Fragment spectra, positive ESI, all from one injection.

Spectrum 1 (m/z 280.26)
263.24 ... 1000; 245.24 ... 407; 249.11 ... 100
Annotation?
Best ion formula, uncertain: C18H34NO+. This spectrum alone may not be enough to confirm it.

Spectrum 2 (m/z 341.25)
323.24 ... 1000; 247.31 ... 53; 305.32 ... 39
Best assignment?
Best ion formula, uncertain: C23H33O2+. This spectrum alone may not be enough to confirm it.

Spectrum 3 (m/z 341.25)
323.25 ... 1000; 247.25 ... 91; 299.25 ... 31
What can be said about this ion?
Best ion formula, uncertain: C23H33O2+. This spectrum alone may not be enough to confirm it.

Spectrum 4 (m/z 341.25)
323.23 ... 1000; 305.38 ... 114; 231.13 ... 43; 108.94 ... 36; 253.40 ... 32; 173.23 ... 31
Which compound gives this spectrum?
Best ion formula, uncertain: C23H33O2+. This spectrum alone may not be enough to confirm it.

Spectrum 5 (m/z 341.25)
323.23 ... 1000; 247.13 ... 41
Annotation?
Best ion formula, uncertain: C23H33O2+. This spectrum alone may not be enough to confirm it.

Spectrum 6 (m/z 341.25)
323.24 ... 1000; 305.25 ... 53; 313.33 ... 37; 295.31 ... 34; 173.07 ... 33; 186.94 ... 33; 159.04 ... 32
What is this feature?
Best ion formula, uncertain: C23H33O2+. This spectrum alone may not be enough to confirm it.

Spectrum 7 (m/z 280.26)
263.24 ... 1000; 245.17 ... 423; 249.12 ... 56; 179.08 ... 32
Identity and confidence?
Best ion formula, uncertain: C18H34NO+. This spectrum alone may not be enough to confirm it.

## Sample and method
Instrument: LTQ-FT
